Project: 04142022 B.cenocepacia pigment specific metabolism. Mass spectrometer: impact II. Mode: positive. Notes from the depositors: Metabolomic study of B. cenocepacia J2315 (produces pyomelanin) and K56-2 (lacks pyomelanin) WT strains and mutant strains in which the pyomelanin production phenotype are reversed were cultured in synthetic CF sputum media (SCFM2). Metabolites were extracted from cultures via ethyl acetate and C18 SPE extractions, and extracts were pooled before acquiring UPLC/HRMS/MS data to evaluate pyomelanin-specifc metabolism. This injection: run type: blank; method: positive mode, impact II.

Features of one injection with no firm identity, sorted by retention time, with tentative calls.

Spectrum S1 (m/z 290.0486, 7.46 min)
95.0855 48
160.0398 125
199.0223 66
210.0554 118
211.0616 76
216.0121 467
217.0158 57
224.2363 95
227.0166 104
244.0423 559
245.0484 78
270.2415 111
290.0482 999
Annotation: Losses from the precursor: CH2O2 to 244.0423. No confident formula. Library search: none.

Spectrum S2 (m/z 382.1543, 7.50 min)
182.0494 999 C6H8N5S+
183.0524 73
194.0494 296 C7H8N5S+
250.1122 470 C11H16N5S+ (piece *n1cnc2c(NCC=C(C)C)nc(SC)nc21)
251.1143 43
382.1543 541 precursor
Annotation: [M+H]+ of C16H23N5O4S, probably CSc1nc(NCC=C(C)C)c2ncn(C3OC(CO)C(O)C3O)c2n1. Confidence 0.77.
Chance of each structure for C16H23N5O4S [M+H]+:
- 0.77 CSc1nc(NCC=C(C)C)c2ncn(C3OC(CO)C(O)C3O)c2n1
- 0.23 not listed

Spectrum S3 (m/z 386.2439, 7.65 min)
70.0645 999 C4H8N+
95.0851 122 C7H11+
99.0918 94 C5H11N2+
113.0958 57 C7H13O+
118.0648 72 C8H8N+
130.0647 163 C9H8N+
146.0591 76 C9H8NO+
149.0701 51 C8H9N2O+
159.0921 111 C10H11N2+
182.1177 102 C10H16NO2+
188.0704 305 C11H10NO2+
205.0962 72 C11H13N2O2+
274.1573 58
317.1855 64 C18H25N2O3+
386.2440 873 precursor
Annotation: C22H32N3O3+; most likely C22H31N3O3 as [M+H]+. No structure assigned. Confidence 0.74.

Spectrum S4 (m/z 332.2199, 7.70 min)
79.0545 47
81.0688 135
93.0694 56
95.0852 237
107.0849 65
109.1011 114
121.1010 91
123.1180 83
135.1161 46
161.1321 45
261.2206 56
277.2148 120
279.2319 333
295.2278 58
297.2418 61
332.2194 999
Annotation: By mass alone: 161.1321 C12H17+, 135.1161 C10H15+, 121.1010 C9H13+, 109.1011 C8H13+, 107.0849 C8H11+, 95.0852 C7H11+, 93.0694 C7H9+, 79.0545 C6H7+. No confident formula. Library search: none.

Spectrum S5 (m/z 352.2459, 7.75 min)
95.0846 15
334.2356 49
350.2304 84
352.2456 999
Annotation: Composition C18H35NNaO4+; not identified further.

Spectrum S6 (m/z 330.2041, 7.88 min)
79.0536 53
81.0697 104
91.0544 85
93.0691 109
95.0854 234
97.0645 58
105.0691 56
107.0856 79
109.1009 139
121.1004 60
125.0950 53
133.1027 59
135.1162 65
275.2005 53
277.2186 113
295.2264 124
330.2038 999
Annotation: By mass alone: 135.1162 C10H15+, 109.1009 C8H13+, 107.0856 C8H11+, 97.0645 C6H9O+, 95.0854 C7H11+, 91.0544 C7H7+, 81.0697 C6H9+, 79.0536 C6H7+. Possible markers: 91.0544 (benzyl or tropylium). No confident formula. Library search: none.

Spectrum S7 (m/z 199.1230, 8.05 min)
67.0540 28 C5H7+
80.0485 28 C5H6N+
91.0542 66 C7H7+
94.0651 65 C6H8N+
107.0600 44 C6H7N2+
115.0541 51 C9H7+
121.0760 144 C7H9N2+
130.0656 28 C9H8N+
156.0814 63 C11H10N+
169.0766 71 C11H9N2+
183.0920 117 C12H11N2+
184.0998 107 C12H12N2+•
197.1071 28
199.1229 999 precursor
Annotation: C13H15N2+; most likely C13H14N2 as [M+H]+. No structure assigned. Confidence 0.85.

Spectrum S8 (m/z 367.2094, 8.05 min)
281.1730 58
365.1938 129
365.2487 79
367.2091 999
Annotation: Tentative composition C18H32NaO6+.

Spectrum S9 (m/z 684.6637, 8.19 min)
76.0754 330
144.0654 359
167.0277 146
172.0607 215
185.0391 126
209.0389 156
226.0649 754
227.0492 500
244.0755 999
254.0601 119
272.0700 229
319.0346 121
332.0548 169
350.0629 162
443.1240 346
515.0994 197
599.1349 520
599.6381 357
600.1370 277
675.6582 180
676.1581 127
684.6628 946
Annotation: By mass alone: 144.0654 C6H10NO3+, 76.0754 C3H10NO+. No confident formula. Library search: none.

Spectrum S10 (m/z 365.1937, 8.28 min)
182.0488 43
279.1570 84 C14H24NaO4+
365.1930 999 precursor
Annotation: Tentative composition C18H30NaO6+. A better scan would help confirm this. Confidence 0.71.

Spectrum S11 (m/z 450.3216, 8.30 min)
76.0389 123 C2H6NO2+
81.0698 170 C6H9+
93.0697 105 C7H9+
105.0692 107 C8H9+
107.0857 111 C8H11+
119.0856 110 C9H11+
121.1011 116 C9H13+
133.1009 173 C10H13+
135.1170 173 C10H15+
147.1165 155 C11H15+
149.1327 124 C11H17+
158.0817 151 C7H12NO3+
159.1165 143 C12H15+
161.1322 281 C12H17+
175.1482 157 C13H19+
177.1273 129 C12H17O+
201.1637 141 C15H21+
215.1791 104 C16H23+
339.2677 182 C24H35O+
414.2998 999 C26H40NO3+
415.3026 286
432.3115 279
Annotation: [M+H]+ of C26H43NO5; best candidate, uncertain: Glycohyodeoxycholic acid, CC(CCC(=O)NCC(=O)O)C1CCC2C3CC(O)C4CC(O)CCC4(C)C3CCC12C. Class: Steroids and steroid derivatives. Confidence 0.64.
Chance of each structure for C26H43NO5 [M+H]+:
- 0.64 Glycohyodeoxycholic acid, CC(CCC(=O)NCC(=O)O)C1CCC2C3CC(O)C4CC(O)CCC4(C)C3CCC12C
- 0.07 Glycoursodeoxycholic acid, CC(CCC(=O)NCC(=O)O)C1CCC2C3C(O)CC4CC(O)CCC4(C)C3CCC12C
- 0.04 glycodeoxycholic acid, CC(CCC(=O)NCC(=O)O)C1CCC2C3CCC4CC(O)CCC4(C)C3CC(O)C12C
- 0.25 not listed

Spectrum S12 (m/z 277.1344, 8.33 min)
79.0544 24 C6H7+
91.0540 42 C7H7+
93.0699 46 C7H9+
105.0704 31 C8H9+
115.0538 32 C9H7+
117.0580 33
117.0693 38 C9H9+
129.0697 127 C10H9+
144.0809 67 C10H10N+
145.0652 44 C10H9O+
154.0648 55 C11H8N+
155.0712 46
156.0805 147 C11H10N+
170.0589 25 C11H8NO+
171.0920 26 C11H11N2+
172.0757 147 C11H10NO+
182.0599 35 C12H8NO+
183.0917 595 C12H11N2+
184.0946 94
199.0865 481 C12H11N2O+
200.0901 63
277.1341 999 precursor
Annotation: Tentative composition C18H17N2O+. Confidence 0.80.

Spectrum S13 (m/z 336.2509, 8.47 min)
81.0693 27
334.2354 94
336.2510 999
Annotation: Tentative composition C18H35NNaO3+. A better scan would help confirm this.

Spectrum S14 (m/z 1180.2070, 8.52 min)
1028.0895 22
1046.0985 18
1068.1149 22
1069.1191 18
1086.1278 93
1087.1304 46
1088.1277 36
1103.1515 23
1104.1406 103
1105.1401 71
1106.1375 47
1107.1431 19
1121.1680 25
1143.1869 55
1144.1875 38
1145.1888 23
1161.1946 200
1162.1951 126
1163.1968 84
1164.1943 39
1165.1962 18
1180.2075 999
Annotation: Tentative composition C80H156NO3+. The selected precursor is its M+1 isotope peak.

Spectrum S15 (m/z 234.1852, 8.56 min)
81.0692 129 C6H9+
86.0597 73 C4H8NO+
91.0538 124 C7H7+
93.0697 187 C7H9+
95.0860 163 C7H11+
105.0695 222 C8H9+
107.0852 340 C8H11+
109.1013 143 C8H13+
112.0760 55 C6H10NO+
119.0853 220 C9H11+
121.1013 167 C9H13+
133.1013 238 C10H13+
135.1175 349 C10H15+
147.1170 150 C11H15+
149.1340 94
161.0967 68 C11H13O+
175.1487 81 C13H19+
178.1222 64 C11H16NO+
189.1633 501 C14H21+
217.1596 206
234.1853 999 precursor
Annotation: C15H24NO+; most likely C15H23NO as [M+H]+. No structure assigned. Confidence 0.86.
